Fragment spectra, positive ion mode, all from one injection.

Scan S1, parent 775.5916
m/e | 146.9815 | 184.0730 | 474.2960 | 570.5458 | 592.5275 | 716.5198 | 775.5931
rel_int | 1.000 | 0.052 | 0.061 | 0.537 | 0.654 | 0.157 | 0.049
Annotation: Best ion formula, uncertain: C42H84N2O8P+. This scan alone may not settle the call. (p = 0.70). Retention 19.5 min.
Peak assignments: m/z 775.5931 C42H84N2O8P+ (precursor) | m/z 716.5198 C39H75NO8P+ (C3H9N lost) | m/z 592.5275 C37H70NO4+ | m/z 570.5458 C35H72NO4+ | m/z 474.2960 C24H45NO6P+ | m/z 184.0730 C5H15NO4P+

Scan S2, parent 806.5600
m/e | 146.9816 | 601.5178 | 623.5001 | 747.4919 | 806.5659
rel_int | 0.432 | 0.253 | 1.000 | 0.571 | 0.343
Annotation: Probably PC 36:3, C44H82NO8P, as [M+Na]+. (p = 0.84). Retention 19.6 min.
Peak assignments: m/z 806.5659 C44H82NNaO8P+ (precursor) | m/z 747.4919 C41H73NaO8P+ (C3H9N lost) | m/z 146.9816 C2H5NaO4P+

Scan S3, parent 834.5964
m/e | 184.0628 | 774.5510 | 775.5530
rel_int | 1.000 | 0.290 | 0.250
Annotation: Best ion formula, uncertain: C48H85NO8P+. This scan alone may not settle the call. Some main peaks are unassigned, so the spectrum may be mixed. Retention 19.6 min.

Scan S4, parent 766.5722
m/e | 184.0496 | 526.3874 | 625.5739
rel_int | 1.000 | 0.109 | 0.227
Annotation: Best ion formula, uncertain: C44H81NO7P+. Class: Glycerophospholipids. This scan alone may not settle the call. (p = 0.89). Retention 19.7 min.
Peak assignments: m/z 526.3874 C26H57NO7P+

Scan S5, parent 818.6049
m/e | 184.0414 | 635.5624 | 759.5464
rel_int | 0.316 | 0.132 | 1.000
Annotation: Best ion formula, uncertain: C48H85NO7P+. This scan alone may not settle the call. Some main peaks are unassigned, so the spectrum may be mixed. Retention 19.8 min.

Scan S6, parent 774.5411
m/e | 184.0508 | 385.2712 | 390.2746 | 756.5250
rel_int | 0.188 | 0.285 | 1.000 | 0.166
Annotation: Best ion formula, uncertain: C45H77NO7P+. This scan alone may not settle the call. (p = 0.70). Retention 19.9 min.
Peak assignments: m/z 390.2746 C20H41NO4P+

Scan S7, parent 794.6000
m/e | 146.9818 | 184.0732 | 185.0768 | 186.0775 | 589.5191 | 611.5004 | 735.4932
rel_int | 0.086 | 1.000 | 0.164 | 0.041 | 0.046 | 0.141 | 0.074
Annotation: Best ion formula, uncertain: C46H85NO7P+. Class: Glycerophospholipids. (p = 0.63). Retention 19.9 min.
Peak assignments: m/z 589.5191 C38H69O4+ | m/z 184.0732 C5H15NO4P+

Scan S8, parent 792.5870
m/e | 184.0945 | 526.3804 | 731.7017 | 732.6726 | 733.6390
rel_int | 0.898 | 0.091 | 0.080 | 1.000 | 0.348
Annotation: Best ion formula, uncertain: C46H83NO7P+. This scan alone may not settle the call. Some main peaks are unassigned, so the spectrum may be mixed. Retention 20.0 min.

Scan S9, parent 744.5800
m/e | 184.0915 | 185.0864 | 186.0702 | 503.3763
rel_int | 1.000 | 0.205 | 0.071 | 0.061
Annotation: Best ion formula, uncertain: C42H81NO7P+. What was isolated is the M+2 isotope of that ion. Retention 20.0 min.

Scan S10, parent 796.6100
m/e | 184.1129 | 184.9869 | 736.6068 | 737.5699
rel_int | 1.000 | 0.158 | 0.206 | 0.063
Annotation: Best ion formula, uncertain: C46H85NO7P+. What was isolated is the M+2 isotope of that ion. Retention 20.1 min.

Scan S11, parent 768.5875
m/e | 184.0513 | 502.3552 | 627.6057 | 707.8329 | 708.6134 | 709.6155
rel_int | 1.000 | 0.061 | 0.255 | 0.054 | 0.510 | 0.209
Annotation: Best ion formula, uncertain: C44H83NO7P+. This scan alone may not settle the call. (p = 0.79). Retention 20.3 min.
Peak assignments: m/z 627.6057 C43H79O2+

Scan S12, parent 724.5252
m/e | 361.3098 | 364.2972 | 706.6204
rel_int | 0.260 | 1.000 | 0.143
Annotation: Best ion formula, uncertain: C41H75NO7P+. (p = 0.72). Retention 20.3 min.
Peak assignments: m/z 364.2972 C19H43NO3P+ | m/z 361.3098 C24H41O2+

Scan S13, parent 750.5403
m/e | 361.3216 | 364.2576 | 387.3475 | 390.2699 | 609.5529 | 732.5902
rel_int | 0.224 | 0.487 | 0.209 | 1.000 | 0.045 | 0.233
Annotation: The ion is C43H77NO7P+. This scan alone may not settle the call. Retention 20.4 min.

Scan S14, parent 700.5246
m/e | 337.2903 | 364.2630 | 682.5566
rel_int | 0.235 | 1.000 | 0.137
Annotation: Tentatively the lipid PE 34:1 (C39H76NO8P, [M+H-H2O]+). (p = 0.60). Retention 20.6 min.
Peak assignments: m/z 364.2630 C25H34NO+

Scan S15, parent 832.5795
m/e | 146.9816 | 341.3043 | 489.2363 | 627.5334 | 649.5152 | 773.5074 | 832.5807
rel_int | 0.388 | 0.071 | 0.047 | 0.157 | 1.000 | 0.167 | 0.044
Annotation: Tentatively the lipid PC 38:4 (C46H84NO8P, [M+Na]+). (p = 0.50). Retention 20.9 min.
Peak assignments: m/z 832.5807 C46H84NNaO8P+ (precursor) | m/z 773.5074 C43H75NaO8P+ (C3H9N lost) | m/z 489.2363 C25H39NaO6P+ | m/z 341.3043 C21H41O3+ | m/z 146.9816 C2H5NaO4P+

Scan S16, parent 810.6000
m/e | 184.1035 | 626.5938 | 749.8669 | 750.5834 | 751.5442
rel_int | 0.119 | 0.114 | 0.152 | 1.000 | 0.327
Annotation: The ion is C46H85NO8P+. This scan alone may not settle the call. Retention 21.0 min.

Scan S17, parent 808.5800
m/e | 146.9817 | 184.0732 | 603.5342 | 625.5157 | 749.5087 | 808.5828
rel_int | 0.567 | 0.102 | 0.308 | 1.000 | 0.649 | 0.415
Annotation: The ion is C44H84NNaO8P+. Class: Glycerophospholipids. (p = 0.95). Retention 21.1 min.
Peak assignments: m/z 808.5828 C44H84NNaO8P+ (precursor) | m/z 749.5087 C41H75NaO8P+ (C3H9N lost) | m/z 603.5342 C39H71O4+ | m/z 146.9817 C2H5NaO4P+

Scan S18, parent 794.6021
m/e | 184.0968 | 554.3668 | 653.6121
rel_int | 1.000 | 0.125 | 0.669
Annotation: Best ion formula, uncertain: C46H85NO7P+. Class: Glycerophospholipids. (p = 0.67). Retention 21.1 min.
Peak assignments: m/z 184.0968 C9H14NO3+

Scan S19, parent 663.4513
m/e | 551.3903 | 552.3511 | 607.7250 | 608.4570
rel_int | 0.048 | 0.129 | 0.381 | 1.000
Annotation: The ion is C42H64O4P+. This scan alone may not settle the call. Some main peaks are unassigned, so the spectrum may be mixed. Retention 21.2 min.

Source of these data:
Acquired on: LTQ Velos ETD
Preparation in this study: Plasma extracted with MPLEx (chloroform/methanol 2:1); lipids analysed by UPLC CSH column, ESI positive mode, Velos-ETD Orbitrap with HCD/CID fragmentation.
Run type: pooled QC
Method: LC-MS/MS lipidomics, positive mode
Project: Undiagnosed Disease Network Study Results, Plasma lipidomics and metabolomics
